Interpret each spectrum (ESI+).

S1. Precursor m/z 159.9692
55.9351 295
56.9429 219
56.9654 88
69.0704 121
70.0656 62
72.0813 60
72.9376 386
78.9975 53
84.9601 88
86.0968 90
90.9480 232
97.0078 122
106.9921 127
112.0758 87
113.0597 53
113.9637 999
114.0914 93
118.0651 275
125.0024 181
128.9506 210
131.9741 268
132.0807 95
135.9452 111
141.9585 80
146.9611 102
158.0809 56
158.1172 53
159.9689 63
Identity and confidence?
Probably not a sample metabolite as such: iron adduct ion, FeC3H6NO3+. (p = 0.97). Retention 2.0 min.

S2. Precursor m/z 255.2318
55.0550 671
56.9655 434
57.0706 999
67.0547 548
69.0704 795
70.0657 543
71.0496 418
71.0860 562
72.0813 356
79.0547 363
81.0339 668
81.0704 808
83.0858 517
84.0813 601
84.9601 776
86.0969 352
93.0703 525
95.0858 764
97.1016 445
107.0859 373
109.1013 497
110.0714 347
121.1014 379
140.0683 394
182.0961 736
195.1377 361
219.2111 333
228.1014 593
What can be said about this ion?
Losses from the precursor: 2 H2O to 219.2111. By mass alone: 109.1013 C8H13+, 97.1016 C7H13+, 95.0858 C7H11+, 83.0858 C6H11+, 81.0704 C6H9+, 71.0860 C5H11+, 71.0496 C4H7O+, 69.0704 C5H9+, 67.0547 C5H7+, 57.0706 C4H9+, 55.0550 C4H7+. Retention 2.0 min.

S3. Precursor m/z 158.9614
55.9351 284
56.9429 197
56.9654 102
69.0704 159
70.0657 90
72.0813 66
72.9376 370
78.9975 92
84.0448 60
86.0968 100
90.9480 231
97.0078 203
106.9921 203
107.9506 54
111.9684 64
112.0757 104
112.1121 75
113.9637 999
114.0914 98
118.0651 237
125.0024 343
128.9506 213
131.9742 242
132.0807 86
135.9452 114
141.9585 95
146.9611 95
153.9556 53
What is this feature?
Probably not a sample metabolite as such: iron adduct ion, FeC3H5NO3+. (p = 0.97). Retention 2.0 min.

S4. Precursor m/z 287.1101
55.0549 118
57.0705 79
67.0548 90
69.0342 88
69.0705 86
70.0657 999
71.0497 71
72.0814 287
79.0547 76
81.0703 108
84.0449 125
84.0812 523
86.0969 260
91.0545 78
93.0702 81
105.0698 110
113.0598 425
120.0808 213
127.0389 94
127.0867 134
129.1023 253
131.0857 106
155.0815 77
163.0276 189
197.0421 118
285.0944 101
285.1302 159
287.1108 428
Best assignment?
By mass alone: 155.0815 C7H11N2O2+, 131.0857 C10H11+, 129.1023 C6H13N2O+, 127.0867 C6H11N2O+, 120.0808 C8H10N+, 113.0598 C6H9O2+, 105.0698 C8H9+, 93.0702 C7H9+, 91.0545 C7H7+, 86.0969 C5H12N+, 84.0812 C5H10N+, 84.0449 C4H6NO+, 81.0703 C6H9+, 79.0547 C6H7+, 72.0814 C4H10N+, 71.0497 C4H7O+, 70.0657 C4H8N+, 69.0705 C5H9+, 69.0342 C4H5O+, 67.0548 C5H7+, 57.0705 C4H9+, 55.0549 C4H7+. Often a marker: 120.0808 (phenylalanine immonium), 86.0969 (leucine or isoleucine immonium), 84.0812 (lysine or pipecolate immonium); isomers are possible. Candidate ion formulas, none certain: C9H15N6O5+ (score 0.42, explains 87%). Retention 2.0 min.

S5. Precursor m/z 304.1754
55.0549 151 C4H7+
56.0502 118 C3H6N+
67.0548 157 C5H7+
69.0703 165 C5H9+
70.0657 897 C4H8N+
71.0497 129 C4H7O+
72.0812 355 C4H10N+
74.0605 281 C3H8NO+
79.0547 143 C6H7+
81.0703 225 C6H9+
84.0449 186 C4H6NO+
84.0811 695 C5H10N+
85.0288 475 C4H5O2+
86.0967 641 C5H12N+
91.0546 126 C7H7+
93.0702 212 C7H9+
95.0857 205 C7H11+
105.0701 119 C8H9+ (C6H17NO6 lost)
107.0856 120 C8H11+ (C6H15NO6 lost)
110.0714 305
113.0598 999 C6H9O2+ (C8H17NO4 lost)
120.0807 291 C8H10N+ (C6H16O6 lost)
125.0597 175 C7H9O2+ (C7H17NO4 lost)
129.1021 289
145.0965 284
173.0920 290
246.9731 162
304.1740 335 C14H26NO6+ (precursor)
Identity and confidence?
Tentatively the lipid CAR 7:1;O2 (C14H25NO6, [M+H]+). This scan alone may not settle the call. (p = 0.55). Retention 2.0 min.

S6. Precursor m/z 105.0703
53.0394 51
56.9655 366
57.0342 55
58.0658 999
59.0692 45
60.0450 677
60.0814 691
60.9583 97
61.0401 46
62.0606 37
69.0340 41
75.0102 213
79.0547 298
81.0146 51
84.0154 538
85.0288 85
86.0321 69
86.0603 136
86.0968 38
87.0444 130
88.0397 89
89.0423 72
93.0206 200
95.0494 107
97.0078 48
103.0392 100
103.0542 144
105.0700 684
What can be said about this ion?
By mass alone: 103.0542 C8H7+, 79.0547 C6H7+, 53.0394 C4H5+. Retention 2.0 min.

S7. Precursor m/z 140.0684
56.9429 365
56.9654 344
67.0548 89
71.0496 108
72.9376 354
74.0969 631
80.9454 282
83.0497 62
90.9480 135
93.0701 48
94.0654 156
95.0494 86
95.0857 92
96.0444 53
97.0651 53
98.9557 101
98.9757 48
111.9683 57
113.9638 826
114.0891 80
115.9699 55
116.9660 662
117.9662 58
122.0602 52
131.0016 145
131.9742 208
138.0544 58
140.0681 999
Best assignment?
Reads as inorganic or metal-containing ion. This scan alone may not settle the call. (p = 0.78). Retention 2.0 min.

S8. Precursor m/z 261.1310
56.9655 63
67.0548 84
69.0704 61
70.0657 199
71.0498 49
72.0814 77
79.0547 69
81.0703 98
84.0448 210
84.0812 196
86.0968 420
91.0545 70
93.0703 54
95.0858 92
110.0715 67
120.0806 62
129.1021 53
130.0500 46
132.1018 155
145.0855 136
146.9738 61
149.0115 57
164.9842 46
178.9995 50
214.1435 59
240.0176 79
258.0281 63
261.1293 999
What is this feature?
By mass alone: 120.0806 C8H10N+, 110.0715 C5H8N3+, 95.0858 C7H11+, 93.0703 C7H9+, 91.0545 C7H7+, 86.0968 C5H12N+, 84.0812 C5H10N+, 84.0448 C4H6NO+, 81.0703 C6H9+, 79.0547 C6H7+, 72.0814 C4H10N+, 71.0498 C4H7O+, 70.0657 C4H8N+, 69.0704 C5H9+, 67.0548 C5H7+. Often a marker: 110.0715 (histidine immonium), 91.0545 (benzyl or tropylium), 86.0968 (leucine or isoleucine immonium); isomers are possible. Retention 2.0 min.

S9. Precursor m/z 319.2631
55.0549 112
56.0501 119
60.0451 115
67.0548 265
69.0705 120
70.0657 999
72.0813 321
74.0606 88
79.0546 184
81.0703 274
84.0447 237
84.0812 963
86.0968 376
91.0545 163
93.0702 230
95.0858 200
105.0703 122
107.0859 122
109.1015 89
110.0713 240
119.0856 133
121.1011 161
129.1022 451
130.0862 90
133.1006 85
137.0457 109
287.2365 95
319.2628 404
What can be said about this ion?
By mass alone: 119.0856 C9H11+, 110.0713 C5H8N3+, 109.1015 C8H13+, 107.0859 C8H11+, 105.0703 C8H9+, 95.0858 C7H11+, 93.0702 C7H9+, 91.0545 C7H7+, 86.0968 C5H12N+, 84.0812 C5H10N+, 84.0447 C4H6NO+, 81.0703 C6H9+, 79.0546 C6H7+, 74.0606 C3H8NO+, 72.0813 C4H10N+, 70.0657 C4H8N+, 69.0705 C5H9+, 67.0548 C5H7+, 60.0451 C2H6NO+, 56.0501 C3H6N+, 55.0549 C4H7+. Often a marker: 110.0713 (histidine immonium), 91.0545 (benzyl or tropylium), 86.0968 (leucine or isoleucine immonium); isomers are possible. Retention 2.0 min.

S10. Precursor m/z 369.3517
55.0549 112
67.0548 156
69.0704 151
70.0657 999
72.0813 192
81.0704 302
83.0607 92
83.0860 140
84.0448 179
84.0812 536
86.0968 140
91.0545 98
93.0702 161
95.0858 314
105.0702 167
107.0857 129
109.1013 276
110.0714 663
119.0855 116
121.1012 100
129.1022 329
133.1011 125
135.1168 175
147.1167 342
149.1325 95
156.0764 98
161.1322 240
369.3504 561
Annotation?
By mass alone: 161.1322 C12H17+, 156.0764 C6H10N3O2+, 149.1325 C11H17+, 147.1167 C11H15+, 135.1168 C10H15+, 133.1011 C10H13+, 119.0855 C9H11+, 110.0714 C5H8N3+, 109.1013 C8H13+, 107.0857 C8H11+, 105.0702 C8H9+, 95.0858 C7H11+, 93.0702 C7H9+, 91.0545 C7H7+, 86.0968 C5H12N+, 84.0812 C5H10N+, 84.0448 C4H6NO+, 83.0860 C6H11+, 83.0607 C4H7N2+, 81.0704 C6H9+, 72.0813 C4H10N+, 70.0657 C4H8N+, 69.0704 C5H9+, 67.0548 C5H7+, 55.0549 C4H7+. Often a marker: 110.0714 (histidine immonium), 84.0812 (lysine or pipecolate immonium), 84.0448 (glutamate or glutamine fragment); isomers are possible. Retention 2.0 min.

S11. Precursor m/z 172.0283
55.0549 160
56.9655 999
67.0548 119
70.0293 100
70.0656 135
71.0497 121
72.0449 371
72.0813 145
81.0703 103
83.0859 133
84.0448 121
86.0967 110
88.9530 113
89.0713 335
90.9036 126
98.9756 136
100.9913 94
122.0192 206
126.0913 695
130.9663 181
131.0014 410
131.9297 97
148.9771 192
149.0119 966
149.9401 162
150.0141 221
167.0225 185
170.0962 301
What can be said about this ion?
By mass alone: 84.0448 C4H6NO+, 70.0293 C3H4NO+, 67.0548 C5H7+, 55.0549 C4H7+. Retention 2.0 min.

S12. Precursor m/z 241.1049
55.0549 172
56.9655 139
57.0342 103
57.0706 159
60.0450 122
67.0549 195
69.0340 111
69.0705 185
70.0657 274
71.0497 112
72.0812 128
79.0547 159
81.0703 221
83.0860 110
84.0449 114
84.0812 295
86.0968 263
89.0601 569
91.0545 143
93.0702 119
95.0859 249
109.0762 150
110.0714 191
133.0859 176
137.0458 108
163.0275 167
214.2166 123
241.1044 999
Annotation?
By mass alone: 137.0458 C5H5N4O+, 133.0859 C6H13O3+, 110.0714 C5H8N3+, 109.0762 C6H9N2+, 95.0859 C7H11+, 91.0545 C7H7+, 89.0601 C4H9O2+, 86.0968 C5H12N+, 84.0812 C5H10N+, 84.0449 C4H6NO+, 83.0860 C6H11+, 81.0703 C6H9+, 79.0547 C6H7+, 72.0812 C4H10N+, 71.0497 C4H7O+, 70.0657 C4H8N+, 69.0705 C5H9+, 69.0340 C4H5O+, 67.0549 C5H7+, 60.0450 C2H6NO+, 57.0706 C4H9+, 57.0342 C3H5O+, 55.0549 C4H7+. Often a marker: 133.0859 (polyethylene glycol unit), 110.0714 (histidine immonium), 91.0545 (benzyl or tropylium); isomers are possible. Retention 2.0 min.

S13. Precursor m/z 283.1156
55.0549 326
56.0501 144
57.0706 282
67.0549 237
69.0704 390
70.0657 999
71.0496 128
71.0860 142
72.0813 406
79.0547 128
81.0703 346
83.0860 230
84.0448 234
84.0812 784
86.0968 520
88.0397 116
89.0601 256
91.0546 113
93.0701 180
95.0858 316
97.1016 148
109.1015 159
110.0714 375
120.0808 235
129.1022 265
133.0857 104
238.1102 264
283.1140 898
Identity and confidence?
By mass alone: 129.1022 C6H13N2O+, 120.0808 C8H10N+, 110.0714 C5H8N3+, 109.1015 C8H13+, 97.1016 C7H13+, 95.0858 C7H11+, 93.0701 C7H9+, 91.0546 C7H7+, 89.0601 C4H9O2+, 88.0397 C3H6NO2+, 86.0968 C5H12N+, 84.0812 C5H10N+, 84.0448 C4H6NO+, 83.0860 C6H11+, 81.0703 C6H9+, 79.0547 C6H7+, 72.0813 C4H10N+, 71.0860 C5H11+, 71.0496 C4H7O+, 70.0657 C4H8N+, 69.0704 C5H9+, 67.0549 C5H7+, 57.0706 C4H9+, 56.0501 C3H6N+, 55.0549 C4H7+. Often a marker: 120.0808 (phenylalanine immonium), 110.0714 (histidine immonium), 89.0601 (polyethylene glycol unit); isomers are possible. Retention 2.0 min.

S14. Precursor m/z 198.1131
55.0549 306 C4H7+ (C6H9NO3 lost)
55.9351 291
56.9654 273
57.0705 222 C4H9+ (C6H7NO3 lost)
67.0548 350 C5H7+ (C5H9NO3 lost)
69.0705 450 C5H9+ (C5H7NO3 lost)
70.0657 465 C4H8N+ (C6H8O3 lost)
71.0497 252 C4H7O+ (C6H9NO2 lost)
74.0969 290 C4H12N+ (C6H4O3 lost)
79.0547 298 C6H7+ (C4H9NO3 lost)
81.0339 311 C5H5O+ (C5H11NO2 lost)
81.0703 456 C6H9+ (C4H7NO3 lost)
83.0497 282 C5H7O+ (C5H9NO2 lost)
84.0812 353 C5H10N+ (C5H6O3 lost)
86.0968 259 C5H12N+ (C5H4O3 lost)
91.0545 260 C7H7+ (C3H9NO3 lost)
93.0702 328 C7H9+ (C3H7NO3 lost)
95.0495 240 C6H7O+ (C4H9NO2 lost)
95.0858 339 C7H11+ (C3H5NO3 lost)
97.0652 232 C6H9O+ (C4H7NO2 lost)
109.0760 251
128.9508 446
146.9612 258
152.0702 222 C8H10NO2+ (C2H6O lost)
154.0856 236 C8H12NO2+ (C2H4O lost)
174.9844 999
176.9810 906
198.1121 887 C10H16NO3+ (precursor)
What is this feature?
Ion formula C10H16NO3+; adduct and structure open. (p = 0.92). Retention 2.0 min.
Candidates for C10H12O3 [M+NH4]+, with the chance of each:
  Coniferyl alcohol, COc1cc(C=CCO)ccc1O, p=11%
  none of these, p=89%

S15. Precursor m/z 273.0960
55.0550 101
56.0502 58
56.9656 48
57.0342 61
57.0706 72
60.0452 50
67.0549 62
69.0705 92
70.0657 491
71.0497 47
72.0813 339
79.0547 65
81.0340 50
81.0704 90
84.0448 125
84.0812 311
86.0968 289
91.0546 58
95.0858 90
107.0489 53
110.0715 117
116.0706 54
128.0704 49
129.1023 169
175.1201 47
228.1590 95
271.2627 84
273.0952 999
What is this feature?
By mass alone: 116.0706 C5H10NO2+, 110.0715 C5H8N3+, 95.0858 C7H11+, 91.0546 C7H7+, 86.0968 C5H12N+, 84.0812 C5H10N+, 84.0448 C4H6NO+, 81.0704 C6H9+, 81.0340 C5H5O+, 79.0547 C6H7+, 72.0813 C4H10N+, 71.0497 C4H7O+, 70.0657 C4H8N+, 69.0705 C5H9+, 67.0549 C5H7+, 60.0452 C2H6NO+, 57.0706 C4H9+, 57.0342 C3H5O+, 56.0502 C3H6N+, 55.0550 C4H7+. Often a marker: 110.0715 (histidine immonium), 86.0968 (leucine or isoleucine immonium), 84.0812 (lysine or pipecolate immonium); isomers are possible. Retention 2.0 min.

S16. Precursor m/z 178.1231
55.9350 118
56.9654 658
58.0658 309 C3H8N+ (C8H8O lost)
67.0548 120 C5H7+ (C6H9NO lost)
79.0547 165 C6H7+ (C5H9NO lost)
81.0704 141 C6H9+ (C5H7NO lost)
84.0812 150 C5H10N+ (C6H6O lost)
84.9600 108
91.0545 581 C7H7+ (C4H9NO lost)
93.0703 119 C7H9+ (C4H7NO lost)
95.0494 114 C6H7O+ (C5H9N lost)
95.0858 111 C7H11+ (C4H5NO lost)
98.9756 103
105.0337 172 C7H5O+ (C4H11N lost)
105.0701 226 C8H9+ (C3H7NO lost)
106.0655 135 C7H8N+ (C4H8O lost)
108.0446 367 C6H6NO+ (C5H10 lost)
119.0492 721 C8H7O+ (C3H9N lost)
120.0808 802 C8H10N+ (C3H6O lost)
128.9508 134
131.0014 342
134.0599 178 C8H8NO+ (C3H8 lost)
149.0120 969
152.0704 297
154.9415 133
167.0226 212
172.9521 279
178.1222 999 C11H16NO+ (precursor)
Annotation?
Tentative composition C11H16NO+. This scan alone may not settle the call. (p = 0.71). Retention 2.1 min.

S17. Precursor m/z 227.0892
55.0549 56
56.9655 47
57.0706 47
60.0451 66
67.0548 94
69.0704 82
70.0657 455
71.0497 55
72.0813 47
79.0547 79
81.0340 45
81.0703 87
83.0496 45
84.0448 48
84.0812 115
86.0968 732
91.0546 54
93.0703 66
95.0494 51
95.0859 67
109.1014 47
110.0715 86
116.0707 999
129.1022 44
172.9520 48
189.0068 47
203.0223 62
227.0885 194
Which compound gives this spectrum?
By mass alone: 116.0707 C5H10NO2+, 110.0715 C5H8N3+, 95.0859 C7H11+, 91.0546 C7H7+, 84.0812 C5H10N+, 81.0703 C6H9+, 71.0497 C4H7O+, 70.0657 C4H8N+, 69.0704 C5H9+, 67.0548 C5H7+, 60.0451 C2H6NO+, 55.0549 C4H7+. Often a marker: 70.0657 (proline immonium); isomers are possible. Retention 2.1 min.

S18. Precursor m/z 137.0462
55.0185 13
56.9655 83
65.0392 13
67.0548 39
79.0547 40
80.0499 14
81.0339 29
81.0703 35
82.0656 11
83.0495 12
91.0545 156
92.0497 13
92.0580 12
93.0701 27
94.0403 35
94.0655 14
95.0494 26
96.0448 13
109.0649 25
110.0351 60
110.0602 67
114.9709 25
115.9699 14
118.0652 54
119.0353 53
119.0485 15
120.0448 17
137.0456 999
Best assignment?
Likely formula C5H4N4O ([M+H]+, ion C5H5N4O+). Retention 2.1 min.

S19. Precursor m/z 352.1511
70.0292 42 C3H4NO+
70.0657 321 C4H8N+
72.0813 134 C4H10N+
84.0447 77 C4H6NO+
84.0812 235 C5H10N+
86.0968 143 C5H12N+
88.0397 145 C3H6NO2+
91.0544 47 C7H7+
96.0447 60 C5H6NO+
102.0551 35
103.0541 35
110.0714 104 C5H8N3+
114.0550 33
115.0867 74 C5H11N2O+
120.0808 999 C8H10N+
121.0842 80
129.1022 98 C6H13N2O+
141.0656 435 C6H9N2O2+
153.0405 33
159.0762 249 C6H11N2O3+ (C10H11NO3 lost)
166.0861 727 C9H12NO2+ (C7H10N2O4 lost)
167.0901 72
175.0862 59 C10H11N2O+ (C6H11NO5 lost)
187.0712 396 C7H11N2O4+ (C9H11NO2 lost)
188.0753 33
200.0706 62 C12H10NO2+ (C4H12N2O4 lost)
235.1074 40
281.1124 129
Which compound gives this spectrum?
[M+H]+ of C16H21N3O6; a weak lead is Ala-Asp-Phe, CC(N)C(=O)NC(CC(=O)O)C(=O)NC(Cc1ccccc1)C(=O)O or something close to it. (p = 0.67). Retention 2.1 min.
Candidates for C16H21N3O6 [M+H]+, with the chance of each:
  Ala-Asp-Phe, CC(N)C(=O)NC(CC(=O)O)C(=O)NC(Cc1ccccc1)C(=O)O, p=67%
  none of these, p=33%

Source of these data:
Species: Mus musculus
MS platform: Q Exactive Plus
Study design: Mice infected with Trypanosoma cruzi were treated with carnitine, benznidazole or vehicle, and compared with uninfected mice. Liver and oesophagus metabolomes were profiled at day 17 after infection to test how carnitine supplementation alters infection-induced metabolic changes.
This injection: material: oesophagus; time: 17 days after infection; health: healthy; method: C8 column, positive mode, Q Exactive Plus; strain: C3H/HeJ; treatment: uninfected, no treatment
Dataset: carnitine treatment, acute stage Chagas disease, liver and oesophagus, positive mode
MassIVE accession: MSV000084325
